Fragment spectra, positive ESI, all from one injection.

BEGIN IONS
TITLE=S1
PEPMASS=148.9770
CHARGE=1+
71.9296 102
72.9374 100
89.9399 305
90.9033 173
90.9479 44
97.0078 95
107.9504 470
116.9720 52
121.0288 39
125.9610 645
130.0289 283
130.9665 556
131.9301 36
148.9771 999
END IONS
Likely inorganic or metal-containing ion. Estimated probability 0.80. RT 0.1 min.

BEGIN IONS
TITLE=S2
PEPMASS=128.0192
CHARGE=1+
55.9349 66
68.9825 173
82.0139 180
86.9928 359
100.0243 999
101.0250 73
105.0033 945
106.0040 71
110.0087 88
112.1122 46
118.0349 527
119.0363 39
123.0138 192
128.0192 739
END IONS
Probably not a sample metabolite as such: magnesium adduct ion, MgC3H6NO3+. Estimated probability 0.73. RT 0.2 min.

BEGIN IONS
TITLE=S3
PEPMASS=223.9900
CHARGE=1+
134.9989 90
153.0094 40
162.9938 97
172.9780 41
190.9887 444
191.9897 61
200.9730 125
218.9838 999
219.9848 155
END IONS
Likely metal adduct ion. Estimated probability 0.58. RT 0.2 min.

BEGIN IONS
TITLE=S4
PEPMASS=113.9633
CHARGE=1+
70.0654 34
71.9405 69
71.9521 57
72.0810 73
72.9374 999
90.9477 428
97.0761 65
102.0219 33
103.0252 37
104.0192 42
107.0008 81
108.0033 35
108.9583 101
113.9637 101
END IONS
Likely inorganic or metal-containing ion. Estimated probability 0.80. RT 0.2 min.

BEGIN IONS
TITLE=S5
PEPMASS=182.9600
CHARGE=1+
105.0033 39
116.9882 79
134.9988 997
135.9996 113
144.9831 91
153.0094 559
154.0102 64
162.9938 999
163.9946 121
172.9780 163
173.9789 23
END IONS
Probably not a sample metabolite as such: calcium adduct ion, CaC6H2NO2Na+. Estimated probability 0.59. RT 0.2 min.

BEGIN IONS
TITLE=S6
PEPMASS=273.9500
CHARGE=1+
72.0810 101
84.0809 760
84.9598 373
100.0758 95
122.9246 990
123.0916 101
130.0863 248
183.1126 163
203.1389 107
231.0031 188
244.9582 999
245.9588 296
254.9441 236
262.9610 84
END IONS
Likely inorganic or metal-containing ion. A better scan would help confirm this. Estimated probability 0.78. RT 0.2 min.

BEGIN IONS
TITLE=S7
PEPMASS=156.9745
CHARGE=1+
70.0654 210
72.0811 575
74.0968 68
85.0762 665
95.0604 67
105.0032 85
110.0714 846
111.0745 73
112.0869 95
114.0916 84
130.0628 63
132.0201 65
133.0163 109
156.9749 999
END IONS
No formula scored well. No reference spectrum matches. RT 0.2 min.

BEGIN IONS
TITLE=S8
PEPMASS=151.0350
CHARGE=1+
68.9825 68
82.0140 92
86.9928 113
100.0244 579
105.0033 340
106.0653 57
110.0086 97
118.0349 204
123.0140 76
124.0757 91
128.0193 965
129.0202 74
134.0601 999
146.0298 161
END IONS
Probably not a sample metabolite as such: magnesium adduct ion, MgC5H7N2O2+. Estimated probability 0.65. RT 0.2 min.

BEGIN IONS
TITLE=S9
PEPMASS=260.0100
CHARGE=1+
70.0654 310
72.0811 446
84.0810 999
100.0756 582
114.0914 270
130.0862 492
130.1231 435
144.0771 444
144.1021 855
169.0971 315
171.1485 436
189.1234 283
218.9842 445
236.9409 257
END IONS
No formula scored well. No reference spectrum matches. RT 0.2 min.

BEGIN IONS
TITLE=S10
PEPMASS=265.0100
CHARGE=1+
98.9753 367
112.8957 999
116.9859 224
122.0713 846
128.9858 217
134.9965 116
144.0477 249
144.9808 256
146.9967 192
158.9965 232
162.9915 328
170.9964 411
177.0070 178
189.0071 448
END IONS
No formula scored well. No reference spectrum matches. RT 0.2 min.

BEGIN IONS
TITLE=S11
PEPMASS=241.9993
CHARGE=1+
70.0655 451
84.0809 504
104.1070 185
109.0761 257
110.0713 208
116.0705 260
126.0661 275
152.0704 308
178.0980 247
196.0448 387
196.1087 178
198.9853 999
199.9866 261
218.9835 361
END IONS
Likely inorganic or metal-containing ion. A better scan would help confirm this. Estimated probability 0.78. RT 0.3 min.

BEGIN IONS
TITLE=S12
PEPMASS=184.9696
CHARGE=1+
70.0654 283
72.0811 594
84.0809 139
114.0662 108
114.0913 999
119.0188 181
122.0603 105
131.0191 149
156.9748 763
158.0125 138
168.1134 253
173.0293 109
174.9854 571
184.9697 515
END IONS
Precursor loses CO to 156.9748. No formula scored well. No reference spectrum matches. RT 0.3 min.

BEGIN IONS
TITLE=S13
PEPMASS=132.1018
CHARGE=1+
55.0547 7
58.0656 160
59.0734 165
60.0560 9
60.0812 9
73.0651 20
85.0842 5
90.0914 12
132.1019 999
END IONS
Likely Beta-alanine betaine, C[N+](C)(C)CCC(=O)[O-] or a close isomer (C6H13NO2, [M+H]+). Class: Organonitrogen compounds. Estimated probability 0.73. RT 0.3 min.
Peak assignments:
55.0547 C4H7+ loss of C2H7NO2
58.0656 C3H8N+ dimethyliminium
60.0812 C3H10N+ protonated trimethylamine
73.0651 C4H9O+ loss of C2H5NO
90.0914 C4H12NO+ loss of C2H2O
132.1019 precursor
Structure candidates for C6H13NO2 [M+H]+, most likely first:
Beta-alanine betaine, C[N+](C)(C)CCC(=O)[O-] 73%
none of these 27%

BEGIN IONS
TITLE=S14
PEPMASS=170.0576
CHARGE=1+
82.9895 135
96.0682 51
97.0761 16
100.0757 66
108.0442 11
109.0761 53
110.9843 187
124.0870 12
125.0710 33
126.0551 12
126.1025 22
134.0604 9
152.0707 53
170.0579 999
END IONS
Likely Beta-alanine betaine, C[N+](C)(C)CCC(=O)[O-] or a close isomer (C6H13NO2, [M+K]+). Class: Organonitrogen compounds. This ion alone may not settle the call. Estimated probability 0.72. RT 0.3 min.
Peak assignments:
82.9895 C2H4KO+ loss of C4H9NO
100.0757 C5H10NO+ loss of CH3KO
110.9843 C3H4KO2+ loss of C3H9N
170.0579 precursor

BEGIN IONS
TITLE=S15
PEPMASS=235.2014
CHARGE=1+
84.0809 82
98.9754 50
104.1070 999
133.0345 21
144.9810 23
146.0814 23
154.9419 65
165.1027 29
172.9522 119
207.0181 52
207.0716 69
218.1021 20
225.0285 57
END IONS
Ion formula probably C11H27N2O3+. This ion alone may not settle the call. Estimated probability 0.78. RT 0.3 min.
Peak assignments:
84.0809 C5H10N+
104.1070 C5H14NO+

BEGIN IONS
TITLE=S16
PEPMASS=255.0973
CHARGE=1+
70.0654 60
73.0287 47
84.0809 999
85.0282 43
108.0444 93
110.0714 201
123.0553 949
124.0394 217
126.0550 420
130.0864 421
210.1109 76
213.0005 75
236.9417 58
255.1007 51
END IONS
Ion formula probably C11H15N2O5+. A better scan would help confirm this. Estimated probability 0.81. RT 0.3 min.
Peak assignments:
70.0654 C4H8N+
73.0287 C3H5O2+
84.0809 C5H10N+
85.0282 C4H5O2+
108.0444 C6H6NO+
123.0553 C6H7N2O+
124.0394 C6H6NO2+
126.0550 C6H8NO2+
130.0864 C6H12NO2+

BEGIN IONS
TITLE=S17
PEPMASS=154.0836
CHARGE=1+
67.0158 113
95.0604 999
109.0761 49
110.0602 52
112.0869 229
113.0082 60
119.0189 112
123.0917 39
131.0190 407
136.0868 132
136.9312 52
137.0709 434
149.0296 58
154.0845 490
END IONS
Ion formula C6H13NNaO2+; adduct and structure open. A better scan would help confirm this. Some main peaks are unassigned, so the spectrum may be mixed. RT 0.3 min.

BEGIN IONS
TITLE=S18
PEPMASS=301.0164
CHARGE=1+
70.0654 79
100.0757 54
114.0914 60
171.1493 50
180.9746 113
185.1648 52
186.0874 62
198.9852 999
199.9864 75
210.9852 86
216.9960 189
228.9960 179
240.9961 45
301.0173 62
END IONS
Low-mass fragments fit 100.0757 C5H10NO+, 70.0654 C4H8N+. No formula scored well. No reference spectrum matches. RT 0.3 min.

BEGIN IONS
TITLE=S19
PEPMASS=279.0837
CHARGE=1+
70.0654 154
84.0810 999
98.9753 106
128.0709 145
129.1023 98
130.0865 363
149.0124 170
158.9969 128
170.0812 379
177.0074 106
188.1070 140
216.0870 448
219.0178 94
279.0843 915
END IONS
Low-mass fragments fit 170.0812 C8H12NO3+, 130.0865 C6H12NO2+, 129.1023 C6H13N2O+, 128.0709 C6H10NO2+, 84.0810 C5H10N+, 70.0654 C4H8N+. Possible markers: 84.0810 (lysine or pipecolate immonium), 70.0654 (proline immonium). No formula scored well. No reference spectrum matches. RT 0.3 min.

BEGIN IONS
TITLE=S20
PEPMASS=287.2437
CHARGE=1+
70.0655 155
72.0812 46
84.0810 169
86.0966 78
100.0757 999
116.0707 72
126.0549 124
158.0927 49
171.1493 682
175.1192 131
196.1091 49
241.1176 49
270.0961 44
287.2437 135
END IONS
Tentatively N1,N12-Diacetylspermine, CC(=O)NCCCNCCCCNCCCNC(C)=O (C14H30N4O2, [M+H]+). Class: Carboximidic acids and derivatives. Estimated probability 0.70. RT 0.3 min.
Peak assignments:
70.0655 C4H8N+
72.0812 C4H10N+
84.0810 C5H10N+
86.0966 C5H12N+
100.0757 C5H10NO+
116.0707 C5H10NO2+
126.0549 C6H8NO2+
158.0927 C6H12N3O2+
171.1493 C9H19N2O+
175.1192 C6H15N4O2+
287.2437 precursor
Structure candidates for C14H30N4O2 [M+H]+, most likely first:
N1,N12-Diacetylspermine, CC(=O)NCCCNCCCCNCCCNC(C)=O 70%
none of these 30%

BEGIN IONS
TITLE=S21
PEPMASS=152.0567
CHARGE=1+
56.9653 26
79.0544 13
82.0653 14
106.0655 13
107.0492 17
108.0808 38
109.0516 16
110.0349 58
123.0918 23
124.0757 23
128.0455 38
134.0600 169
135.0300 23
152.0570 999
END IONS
Ion formula C5H6N5O+; adduct and structure open. RT 0.3 min.

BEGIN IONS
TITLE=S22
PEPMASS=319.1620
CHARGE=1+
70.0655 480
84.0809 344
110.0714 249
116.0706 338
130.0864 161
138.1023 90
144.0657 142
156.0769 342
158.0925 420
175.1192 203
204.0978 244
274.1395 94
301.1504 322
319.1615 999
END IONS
Ion C12H23N4O6+, likely [M+H]+ of C12H22N4O6; structure open. Estimated probability 0.74. RT 0.3 min.
Peak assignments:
70.0655 C4H8N+
84.0809 C5H10N+
110.0714 C5H8N3+
116.0706 C5H10NO2+
130.0864 C6H12NO2+
138.1023 C7H12N3+
144.0657 C6H10NO3+
156.0769 C6H10N3O2+
158.0925 C6H12N3O2+
175.1192 C6H15N4O2+
204.0978 C7H14N3O4+
274.1395 C11H20N3O5+ loss of CH3NO
301.1504 C12H21N4O5+ loss of H2O
319.1615 precursor

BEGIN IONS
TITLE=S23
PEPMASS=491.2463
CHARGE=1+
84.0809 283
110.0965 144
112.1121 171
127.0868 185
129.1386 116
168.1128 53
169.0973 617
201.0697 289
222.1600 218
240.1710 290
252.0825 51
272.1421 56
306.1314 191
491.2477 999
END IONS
Low-mass fragments fit 169.0973 C8H13N2O2+, 168.1128 C8H14N3O+, 129.1386 C7H17N2+, 127.0868 C6H11N2O+, 112.1121 C7H14N+, 110.0965 C7H12N+, 84.0809 C5H10N+. Possible markers: 84.0809 (lysine or pipecolate immonium). No formula scored well. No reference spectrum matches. RT 0.3 min.

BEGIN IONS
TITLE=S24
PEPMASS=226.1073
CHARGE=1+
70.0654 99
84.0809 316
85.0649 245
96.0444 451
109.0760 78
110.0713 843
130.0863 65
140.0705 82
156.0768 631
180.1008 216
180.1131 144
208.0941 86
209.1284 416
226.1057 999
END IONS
Low-mass fragments fit 156.0768 C6H10N3O2+, 140.0705 C7H10NO2+, 130.0863 C6H12NO2+, 110.0713 C5H8N3+, 109.0760 C6H9N2+, 96.0444 C5H6NO+, 85.0649 C5H9O+, 84.0809 C5H10N+, 70.0654 C4H8N+. Possible markers: 110.0713 (histidine immonium), 84.0809 (lysine or pipecolate immonium). No formula scored well. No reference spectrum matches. RT 0.4 min.

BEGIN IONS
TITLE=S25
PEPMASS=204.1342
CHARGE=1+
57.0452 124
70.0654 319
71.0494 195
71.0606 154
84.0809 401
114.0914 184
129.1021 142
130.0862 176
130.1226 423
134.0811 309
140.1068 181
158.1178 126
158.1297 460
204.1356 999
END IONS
Ion formula probably C8H18N3O3+. Estimated probability 0.70. RT 0.4 min.
Peak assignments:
57.0452 C2H5N2+
70.0654 C4H8N+
71.0494 C4H7O+
71.0606 C3H7N2+
84.0809 C5H10N+
114.0914 C6H12NO+ loss of C2H6N2O2
129.1021 C6H13N2O+ loss of C2H5NO2
130.0862 C6H12NO2+ loss of C2H6N2O
130.1226 C7H16NO+ loss of CH2N2O2
134.0811 C5H12NO3+ loss of C3H6N2
158.1297 C7H16N3O+ loss of CH2O2
204.1356 precursor

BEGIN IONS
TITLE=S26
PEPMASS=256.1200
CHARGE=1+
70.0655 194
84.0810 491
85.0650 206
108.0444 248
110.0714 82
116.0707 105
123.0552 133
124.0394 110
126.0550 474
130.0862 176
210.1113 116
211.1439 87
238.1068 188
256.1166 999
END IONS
Low-mass fragments fit 126.0550 C6H8NO2+, 124.0394 C6H6NO2+, 123.0552 C6H7N2O+, 116.0707 C5H10NO2+, 110.0714 C5H8N3+, 108.0444 C6H6NO+, 85.0650 C5H9O+, 84.0810 C5H10N+, 70.0655 C4H8N+. Possible markers: 110.0714 (histidine immonium), 84.0810 (lysine or pipecolate immonium), 70.0655 (proline immonium). Candidate ion formulas, none certain: C10H15FN5O2+, score 0.12. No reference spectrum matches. RT 0.4 min.

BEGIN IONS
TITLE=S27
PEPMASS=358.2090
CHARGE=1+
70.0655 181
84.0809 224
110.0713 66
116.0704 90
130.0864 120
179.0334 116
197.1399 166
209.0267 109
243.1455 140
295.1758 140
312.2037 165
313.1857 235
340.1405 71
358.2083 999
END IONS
Ion formula probably C15H28N5O5+. Estimated probability 0.61. RT 0.4 min.
Peak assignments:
70.0655 C4H8N+
84.0809 C5H10N+
110.0713 C5H8N3+
116.0704 C5H10NO2+
130.0864 C6H12NO2+
179.0334 C9H7O4+
197.1399 C9H17N4O+
243.1455 C10H19N4O3+
295.1758 C14H23N4O3+ loss of CH5NO2
312.2037 C14H26N5O3+ loss of CH2O2
358.2083 precursor

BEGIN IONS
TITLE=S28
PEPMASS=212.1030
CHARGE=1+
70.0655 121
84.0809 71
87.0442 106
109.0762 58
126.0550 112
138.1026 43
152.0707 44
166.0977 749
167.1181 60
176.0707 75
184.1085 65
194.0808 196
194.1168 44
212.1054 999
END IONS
Precursor loses CH2O2 to 166.0977. Candidate ion formulas, none certain: C9H14N3O3+, score 0.88. If right, neutral C9H13N3O3, [M+H]+. Under C9H14N3O3+: fragments: 184.1085 C8H14N3O2+, 166.0977 C8H12N3O+, 152.0707 C8H10NO2+, 138.1026 C7H12N3+, 126.0550 C6H8NO2+, 109.0762 C6H9N2+, 87.0442 C4H7O2+, 84.0809 C5H10N+, 70.0655 C4H8N+. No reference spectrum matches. RT 0.4 min.

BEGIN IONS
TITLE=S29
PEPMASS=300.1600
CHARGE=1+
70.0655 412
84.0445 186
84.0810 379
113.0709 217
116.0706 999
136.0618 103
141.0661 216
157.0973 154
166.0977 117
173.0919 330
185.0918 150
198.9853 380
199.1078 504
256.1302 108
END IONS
Low-mass fragments fit 166.0977 C8H12N3O+, 136.0618 C5H6N5+, 116.0706 C5H10NO2+, 113.0709 C5H9N2O+, 84.0810 C5H10N+, 84.0445 C4H6NO+, 70.0655 C4H8N+. Possible markers: 84.0810 (lysine or pipecolate immonium), 84.0445 (glutamate or glutamine fragment), 70.0655 (proline immonium). No formula scored well. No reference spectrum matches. RT 0.4 min.

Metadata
Species: Homo sapiens
MS platform: Q Exactive
Time: visit 1
Extract: ethanol-water (9:1)
Material: stool
Method: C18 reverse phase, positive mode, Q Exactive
Treatment: sleep restriction/sleep loss
Title: ONR Primary - Stool
